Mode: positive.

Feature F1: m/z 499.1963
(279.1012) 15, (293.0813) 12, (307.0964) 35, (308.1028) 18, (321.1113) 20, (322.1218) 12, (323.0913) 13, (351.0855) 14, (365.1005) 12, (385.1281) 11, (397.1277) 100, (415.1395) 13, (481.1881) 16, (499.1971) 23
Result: Ion C27H31O9+, likely [M+H]+ of C27H30O9; structure open. (p = 0.83). Energy setting: 27.5.
Peaks: m/z 279.1012 C18H15O3+; m/z 293.0813 C18H13O4+; m/z 307.0964 C19H15O4+; m/z 321.1113 C20H17O4+; m/z 323.0913 C19H15O5+; m/z 351.0855 C20H15O6+; m/z 385.1281 C21H21O7+; m/z 397.1277 C22H21O7+; m/z 415.1395 C22H23O8+ (loss of C5H8O); m/z 481.1881 C27H29O8+ (loss of H2O); m/z 499.1971 C27H31O9+ (precursor)

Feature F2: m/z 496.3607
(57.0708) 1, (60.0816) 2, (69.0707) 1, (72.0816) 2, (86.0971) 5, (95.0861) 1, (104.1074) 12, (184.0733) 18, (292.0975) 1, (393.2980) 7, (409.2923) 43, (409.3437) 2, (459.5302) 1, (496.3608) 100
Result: Fragments with one fitting formula: 104.1074 C5H14NO+, 86.0971 C5H12N+. Often a marker: 104.1074 (choline); isomers are possible. Tentative formulas, best first: C26H51NNaO6+ (68% of fragment height). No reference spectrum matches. Energy setting: 27.5.

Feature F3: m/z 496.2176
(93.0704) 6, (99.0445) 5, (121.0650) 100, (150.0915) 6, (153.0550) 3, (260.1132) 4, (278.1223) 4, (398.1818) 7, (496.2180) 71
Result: Ion formula probably C24H34NO10+. (p = 0.64). Energy setting: 27.5.
Peaks: m/z 93.0704 C7H9+; m/z 99.0445 C5H7O2+; m/z 121.0650 C8H9O+; m/z 150.0915 C9H12NO+; m/z 398.1818 C19H28NO8+ (loss of C5H6O2); m/z 496.2180 C24H34NO10+ (precursor)

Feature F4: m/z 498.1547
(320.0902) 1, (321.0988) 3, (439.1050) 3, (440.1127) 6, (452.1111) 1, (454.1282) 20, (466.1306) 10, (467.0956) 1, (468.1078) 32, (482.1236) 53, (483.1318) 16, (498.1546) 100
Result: Ion formula probably C29H24NO7+. (p = 0.82). Energy setting: 27.5.
Peaks: m/z 440.1127 C26H18NO6+ (loss of C3H6O); m/z 454.1282 C27H20NO6+ (loss of C2H4O); m/z 466.1306 C28H20NO6+ (loss of CH4O); m/z 468.1078 C27H18NO7+ (loss of C2H6); m/z 482.1236 C28H20NO7+ (loss of CH4); m/z 483.1318 C28H21NO7+•; m/z 498.1546 C29H24NO7+ (precursor)

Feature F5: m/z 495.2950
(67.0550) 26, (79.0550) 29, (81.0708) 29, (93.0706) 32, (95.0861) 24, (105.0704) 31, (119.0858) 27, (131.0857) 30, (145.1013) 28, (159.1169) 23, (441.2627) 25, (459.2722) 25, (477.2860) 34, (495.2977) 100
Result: Ion formula probably C27H43O8+. This spectrum alone may not be enough to confirm it. (p = 0.51). Energy setting: 27.5.
Peaks: m/z 67.0550 C5H7+; m/z 79.0550 C6H7+; m/z 81.0708 C6H9+; m/z 93.0706 C7H9+; m/z 95.0861 C7H11+; m/z 105.0704 C8H9+; m/z 119.0858 C9H11+; m/z 131.0857 C10H11+; m/z 145.1013 C11H13+; m/z 159.1169 C12H15+; m/z 441.2627 C27H37O5+ (loss of 3 H2O); m/z 477.2860 C27H41O7+ (loss of H2O); m/z 495.2977 C27H43O8+ (precursor)

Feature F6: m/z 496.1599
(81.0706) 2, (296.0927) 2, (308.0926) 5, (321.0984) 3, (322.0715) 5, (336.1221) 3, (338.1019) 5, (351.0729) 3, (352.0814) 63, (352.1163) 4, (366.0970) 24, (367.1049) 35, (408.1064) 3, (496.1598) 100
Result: Ion formula probably C26H26NO9+. (p = 0.60). Energy setting: 27.5.
Peaks: m/z 308.0926 C18H14NO4+; m/z 321.0984 C16H17O7+; m/z 322.0715 C18H12NO5+; m/z 336.1221 C20H18NO4+; m/z 338.1019 C19H16NO5+; m/z 352.0814 C19H14NO6+; m/z 366.0970 C20H16NO6+; m/z 367.1049 C20H17NO6+•; m/z 408.1064 C22H18NO7+ (loss of C4H8O2); m/z 496.1598 C26H26NO9+ (precursor)
Structure candidates for C26H25NO9 [M+H]+, most likely first: COc1cc2c(cc1OC)-c1cc3ccc(OC)c(OC)c3c(=O)n1CC(OC(C)=O)=C2OC(C)=O, p=0.14; other, p=0.86

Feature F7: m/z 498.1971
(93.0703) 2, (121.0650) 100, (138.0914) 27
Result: Ion formula probably C23H32NO11+. (p = 0.57). Energy setting: 27.5.
Peaks: m/z 121.0650 C8H9O+; m/z 138.0914 C8H12NO+

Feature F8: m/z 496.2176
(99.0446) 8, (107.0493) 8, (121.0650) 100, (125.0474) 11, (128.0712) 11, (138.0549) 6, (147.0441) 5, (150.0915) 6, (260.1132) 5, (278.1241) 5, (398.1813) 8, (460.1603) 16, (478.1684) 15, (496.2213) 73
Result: Tentative formulas, best first: C24H34NO10+ (86% of fragment height). Assuming C24H34NO10+: assigned ions: 398.1813 C19H28NO8+, 278.1241 C11H20NO7+, 260.1132 C11H18NO6+, 150.0915 C9H12NO+, 147.0441 C9H7O2+, 121.0650 C8H9O+, 107.0493 C7H7O+, 99.0446 C5H7O2+. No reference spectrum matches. Energy setting: 27.5.

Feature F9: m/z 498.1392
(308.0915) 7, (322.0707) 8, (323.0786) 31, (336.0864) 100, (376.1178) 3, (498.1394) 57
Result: Mass differences fit C6H10O5 to 336.0864. Tentative formulas, best first: C25H24NO10+ (100% of fragment height). Assuming C25H24NO10+: fragment formulas: 336.0864 C19H14NO5+, 322.0707 C18H12NO5+, 308.0915 C18H14NO4+. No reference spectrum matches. Energy setting: 27.5.

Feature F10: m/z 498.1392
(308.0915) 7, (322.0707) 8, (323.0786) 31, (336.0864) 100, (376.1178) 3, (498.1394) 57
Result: Mass differences fit C6H10O5 to 336.0864. Tentative formulas, best first: C25H24NO10+ (100% of fragment height). Assuming C25H24NO10+: main product ions: 336.0864 C19H14NO5+, 322.0707 C18H12NO5+, 308.0915 C18H14NO4+. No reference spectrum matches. Energy setting: 27.5.

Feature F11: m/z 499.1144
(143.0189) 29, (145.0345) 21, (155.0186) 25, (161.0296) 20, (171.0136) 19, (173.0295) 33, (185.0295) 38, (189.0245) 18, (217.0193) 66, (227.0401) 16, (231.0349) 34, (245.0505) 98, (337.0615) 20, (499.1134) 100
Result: Mass differences fit C6H10O5 to 337.0615. Tentative formulas, best first: C22H24N2NaO8S+ (100% of fragment height). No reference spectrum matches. Energy setting: 27.5.

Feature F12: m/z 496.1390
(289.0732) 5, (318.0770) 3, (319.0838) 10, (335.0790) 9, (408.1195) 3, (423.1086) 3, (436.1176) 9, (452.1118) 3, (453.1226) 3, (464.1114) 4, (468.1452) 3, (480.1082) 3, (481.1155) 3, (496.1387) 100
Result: Mass differences fit CO to 468.1452, C2H4O2 to 436.1176. Tentative formulas, best first: C29H22NO7+ (100% of fragment height). Top candidate: [M+H]+ of C29H21NO7. Assuming C29H22NO7+: fragment formulas: 480.1082 C28H18NO7+, 468.1452 C28H22NO6+, 464.1114 C28H18NO6+, 452.1118 C27H18NO6+, 436.1176 C27H18NO5+, 318.0770 C19H12NO4+. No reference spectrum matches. Energy setting: 27.5.

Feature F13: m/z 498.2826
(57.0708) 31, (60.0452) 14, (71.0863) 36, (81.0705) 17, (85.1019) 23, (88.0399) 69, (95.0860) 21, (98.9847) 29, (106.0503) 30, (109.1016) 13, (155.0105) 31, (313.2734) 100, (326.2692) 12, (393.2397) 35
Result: A weak lead: LPS 16:0, C22H44NO9P, [M+H]+. (p = 0.61). Energy setting: 27.5.
Peaks: m/z 57.0708 C4H9+; m/z 60.0452 C2H6NO+; m/z 71.0863 C5H11+; m/z 81.0705 C6H9+; m/z 85.1019 C6H13+; m/z 88.0399 C3H6NO2+; m/z 95.0860 C7H11+; m/z 98.9847 H4O4P+; m/z 106.0503 C3H8NO3+; m/z 109.1016 C8H13+; m/z 155.0105 C3H8O5P+; m/z 313.2734 C19H37O3+; m/z 326.2692 C19H36NO3+; m/z 393.2397 C19H38O6P+

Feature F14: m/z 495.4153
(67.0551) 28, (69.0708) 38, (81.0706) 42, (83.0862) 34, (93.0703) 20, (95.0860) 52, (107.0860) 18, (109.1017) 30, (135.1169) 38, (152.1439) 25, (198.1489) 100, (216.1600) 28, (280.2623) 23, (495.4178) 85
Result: Tentative formulas, best first: C29H55N2O4+ (77% of fragment height). Assuming C29H55N2O4+: fragments: 216.1600 C11H22NO3+, 198.1489 C11H20NO2+, 152.1439 C10H18N+, 135.1169 C10H15+, 109.1017 C8H13+, 107.0860 C8H11+, 95.0860 C7H11+, 93.0703 C7H9+, 83.0862 C6H11+, 81.0706 C6H9+, 69.0708 C5H9+, 67.0551 C5H7+. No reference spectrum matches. Energy setting: 27.5.

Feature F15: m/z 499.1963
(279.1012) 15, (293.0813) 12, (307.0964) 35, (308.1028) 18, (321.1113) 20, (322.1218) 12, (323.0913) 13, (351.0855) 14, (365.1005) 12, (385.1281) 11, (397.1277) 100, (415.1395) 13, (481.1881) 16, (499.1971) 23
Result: Ion C27H31O9+, likely [M+H]+ of C27H30O9; structure open. (p = 0.83). Energy setting: 27.5.
Peaks: m/z 279.1012 C18H15O3+; m/z 293.0813 C18H13O4+; m/z 307.0964 C19H15O4+; m/z 321.1113 C20H17O4+; m/z 323.0913 C19H15O5+; m/z 351.0855 C20H15O6+; m/z 385.1281 C21H21O7+; m/z 397.1277 C22H21O7+; m/z 415.1395 C22H23O8+ (loss of C5H8O); m/z 481.1881 C27H29O8+ (loss of H2O); m/z 499.1971 C27H31O9+ (precursor)

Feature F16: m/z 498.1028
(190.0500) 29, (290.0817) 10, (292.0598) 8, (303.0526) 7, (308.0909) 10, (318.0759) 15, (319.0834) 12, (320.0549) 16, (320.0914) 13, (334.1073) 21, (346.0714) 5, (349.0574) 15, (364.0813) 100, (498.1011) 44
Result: Tentative formulas, best first: C24H20NO11+ (100% of fragment height). Assuming C24H20NO11+: assigned ions: 364.0813 C20H14NO6+, 346.0714 C20H12NO5+, 334.1073 C20H16NO4+, 320.0914 C19H14NO4+, 320.0549 C18H10NO5+, 318.0759 C19H12NO4+, 308.0909 C18H14NO4+, 292.0598 C17H10NO4+, 290.0817 C18H12NO3+, 190.0500 C10H8NO3+. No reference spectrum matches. Energy setting: 27.5.

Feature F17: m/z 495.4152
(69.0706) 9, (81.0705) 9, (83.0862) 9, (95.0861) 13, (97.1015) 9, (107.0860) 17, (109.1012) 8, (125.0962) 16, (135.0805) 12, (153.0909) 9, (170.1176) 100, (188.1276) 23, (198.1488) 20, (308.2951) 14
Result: Ion formula probably C29H55N2O4+. (p = 0.61). Energy setting: 27.5.
Peaks: m/z 69.0706 C5H9+; m/z 81.0705 C6H9+; m/z 83.0862 C6H11+; m/z 95.0861 C7H11+; m/z 97.1015 C7H13+; m/z 107.0860 C8H11+; m/z 109.1012 C8H13+; m/z 125.0962 C8H13O+; m/z 135.0805 C9H11O+; m/z 153.0909 C9H13O2+; m/z 170.1176 C9H16NO2+; m/z 188.1276 C9H18NO3+; m/z 198.1488 C11H20NO2+; m/z 308.2951 C20H38NO+

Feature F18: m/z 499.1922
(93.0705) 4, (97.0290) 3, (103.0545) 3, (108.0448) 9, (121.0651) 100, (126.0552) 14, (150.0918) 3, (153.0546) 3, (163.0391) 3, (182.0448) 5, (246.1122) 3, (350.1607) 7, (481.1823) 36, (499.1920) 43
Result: Mass differences fit H2O to 481.1823. Tentative formulas, best first: C22H31N2O11+ (97% of fragment height). Top candidate: [M+H]+ of C22H30N2O11. Assuming C22H31N2O11+: assigned ions: 481.1823 C22H29N2O10+, 350.1607 C18H24NO6+, 182.0448 C8H8NO4+, 126.0552 C6H8NO2+, 121.0651 C8H9O+, 108.0448 C6H6NO+, 93.0705 C7H9+. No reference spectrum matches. Energy setting: 27.5.

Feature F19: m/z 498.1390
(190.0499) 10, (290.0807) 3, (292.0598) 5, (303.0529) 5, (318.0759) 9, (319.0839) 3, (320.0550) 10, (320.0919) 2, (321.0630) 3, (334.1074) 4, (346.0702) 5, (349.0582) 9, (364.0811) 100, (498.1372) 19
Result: Ion formula probably C25H24NO10+. (p = 0.51). Energy setting: 27.5.
Peaks: m/z 190.0499 C10H8NO3+; m/z 292.0598 C17H10NO4+; m/z 318.0759 C19H12NO4+; m/z 320.0550 C18H10NO5+; m/z 346.0702 C20H12NO5+; m/z 364.0811 C20H14NO6+; m/z 498.1372 C25H24NO10+ (precursor)

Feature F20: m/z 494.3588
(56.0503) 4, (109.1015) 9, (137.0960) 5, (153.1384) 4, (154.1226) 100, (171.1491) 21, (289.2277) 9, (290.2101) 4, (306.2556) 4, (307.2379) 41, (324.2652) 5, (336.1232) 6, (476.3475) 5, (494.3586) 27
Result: Ion C27H48N3O5+, likely [M+H]+ of C27H47N3O5; structure open. (p = 0.84). Energy setting: 27.5.
Peaks: m/z 56.0503 C3H6N+; m/z 109.1015 C8H13+; m/z 137.0960 C9H13O+; m/z 153.1384 C9H17N2+; m/z 154.1226 C9H16NO+; m/z 171.1491 C9H19N2O+; m/z 289.2277 C18H29N2O+; m/z 307.2379 C18H31N2O2+; m/z 324.2652 C18H34N3O2+; m/z 476.3475 C27H46N3O4+ (loss of H2O); m/z 494.3586 C27H48N3O5+ (precursor)

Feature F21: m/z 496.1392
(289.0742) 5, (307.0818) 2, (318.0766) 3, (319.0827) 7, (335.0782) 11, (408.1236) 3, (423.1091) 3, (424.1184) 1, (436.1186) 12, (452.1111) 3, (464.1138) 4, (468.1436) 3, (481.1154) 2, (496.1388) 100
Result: Mass differences fit CO to 468.1436, CH4O to 464.1138, C2H4O2 to 436.1186. Tentative formulas, best first: C29H22NO7+ (95% of fragment height). Top candidate: [M+H]+ of C29H21NO7. Assuming C29H22NO7+: main product ions: 468.1436 C28H22NO6+, 464.1138 C28H18NO6+, 436.1186 C27H18NO5+, 424.1184 C26H18NO5+, 408.1236 C26H18NO4+, 319.0827 C16H15O7+, 318.0766 C19H12NO4+, 307.0818 C15H15O7+. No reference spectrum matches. Energy setting: 27.5.

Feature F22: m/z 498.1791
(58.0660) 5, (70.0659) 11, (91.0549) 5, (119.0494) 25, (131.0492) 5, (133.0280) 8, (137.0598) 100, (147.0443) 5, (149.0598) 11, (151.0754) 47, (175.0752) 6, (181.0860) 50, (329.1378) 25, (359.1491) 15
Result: Ion formula probably C26H29ClN3O5+. (p = 0.51). Energy setting: 27.5.
Peaks: m/z 58.0660 C3H8N+; m/z 70.0659 C4H8N+; m/z 91.0549 C7H7+; m/z 119.0494 C8H7O+; m/z 131.0492 C9H7O+; m/z 133.0280 C8H5O2+; m/z 137.0598 C8H9O2+; m/z 147.0443 C9H7O2+; m/z 149.0598 C9H9O2+; m/z 151.0754 C9H11O2+; m/z 175.0752 C11H11O2+; m/z 181.0860 C10H13O3+; m/z 329.1378 C19H21O5+

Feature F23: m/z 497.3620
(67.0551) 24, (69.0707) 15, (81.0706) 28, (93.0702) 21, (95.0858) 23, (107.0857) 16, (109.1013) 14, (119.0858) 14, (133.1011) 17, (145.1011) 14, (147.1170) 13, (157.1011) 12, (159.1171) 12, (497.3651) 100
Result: Fragments with one fitting formula: 159.1171 C12H15+, 157.1011 C12H13+, 147.1170 C11H15+, 145.1011 C11H13+, 133.1011 C10H13+, 119.0858 C9H11+, 109.1013 C8H13+, 107.0857 C8H11+, 95.0858 C7H11+, 93.0702 C7H9+, 81.0706 C6H9+. No formula scored well. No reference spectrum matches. Energy setting: 27.5.

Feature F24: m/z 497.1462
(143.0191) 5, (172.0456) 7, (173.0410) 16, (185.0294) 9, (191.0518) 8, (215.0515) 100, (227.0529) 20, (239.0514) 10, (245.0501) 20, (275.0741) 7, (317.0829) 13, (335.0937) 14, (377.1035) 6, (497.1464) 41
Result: Mass differences fit C6H10O5 to 335.0937, C6H12O6 to 317.0829, C12H20O10 to 173.0410. No formula scored well. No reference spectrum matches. Energy setting: 27.5.

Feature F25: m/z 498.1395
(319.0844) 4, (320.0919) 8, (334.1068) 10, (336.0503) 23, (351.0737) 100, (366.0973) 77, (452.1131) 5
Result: Ion formula probably C25H24NO10+. (p = 0.73). Energy setting: 27.5.
Peaks: m/z 320.0919 C19H14NO4+; m/z 334.1068 C20H16NO4+; m/z 336.0503 C18H10NO6+; m/z 351.0737 C19H13NO6+•; m/z 366.0973 C20H16NO6+

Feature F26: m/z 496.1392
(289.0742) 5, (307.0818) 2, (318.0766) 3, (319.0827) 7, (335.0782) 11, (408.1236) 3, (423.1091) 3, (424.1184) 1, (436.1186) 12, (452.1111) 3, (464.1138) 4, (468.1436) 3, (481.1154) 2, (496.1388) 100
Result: Mass differences fit CO to 468.1436, CH4O to 464.1138, C2H4O2 to 436.1186. Tentative formulas, best first: C29H22NO7+ (95% of fragment height). Top candidate: [M+H]+ of C29H21NO7. Assuming C29H22NO7+: fragment formulas: 468.1436 C28H22NO6+, 464.1138 C28H18NO6+, 436.1186 C27H18NO5+, 424.1184 C26H18NO5+, 408.1236 C26H18NO4+, 319.0827 C16H15O7+, 318.0766 C19H12NO4+, 307.0818 C15H15O7+. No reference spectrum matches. Energy setting: 27.5.

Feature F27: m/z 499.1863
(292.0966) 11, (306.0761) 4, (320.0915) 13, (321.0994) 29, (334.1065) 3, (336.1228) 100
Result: Ion C29H27N2O6+, likely [M]+ of C29H27N2O6; structure open. (p = 0.73). Energy setting: 27.5.
Peaks: m/z 292.0966 C18H14NO3+; m/z 320.0915 C19H14NO4+; m/z 321.0994 C19H15NO4+•; m/z 336.1228 C20H18NO4+

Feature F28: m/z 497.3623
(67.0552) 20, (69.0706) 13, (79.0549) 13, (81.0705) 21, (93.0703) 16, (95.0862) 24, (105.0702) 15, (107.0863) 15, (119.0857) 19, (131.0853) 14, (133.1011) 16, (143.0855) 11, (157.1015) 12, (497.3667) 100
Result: Fragments with one fitting formula: 157.1015 C12H13+, 143.0855 C11H11+, 133.1011 C10H13+, 131.0853 C10H11+, 119.0857 C9H11+, 107.0863 C8H11+, 105.0702 C8H9+, 95.0862 C7H11+, 93.0703 C7H9+, 81.0705 C6H9+, 79.0549 C6H7+. No formula scored well. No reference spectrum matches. Energy setting: 27.5.

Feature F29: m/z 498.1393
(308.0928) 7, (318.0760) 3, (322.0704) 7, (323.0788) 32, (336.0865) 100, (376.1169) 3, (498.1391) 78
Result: Mass differences fit C6H10O5 to 336.0865. Tentative formulas, best first: C25H24NO10+ (100% of fragment height). Assuming C25H24NO10+: fragment formulas: 336.0865 C19H14NO5+, 322.0704 C18H12NO5+, 308.0928 C18H14NO4+. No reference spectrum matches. Energy setting: 27.5.

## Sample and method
Organism listed for the study: Coptis chinensis
Instrument: Q Exactive
Title: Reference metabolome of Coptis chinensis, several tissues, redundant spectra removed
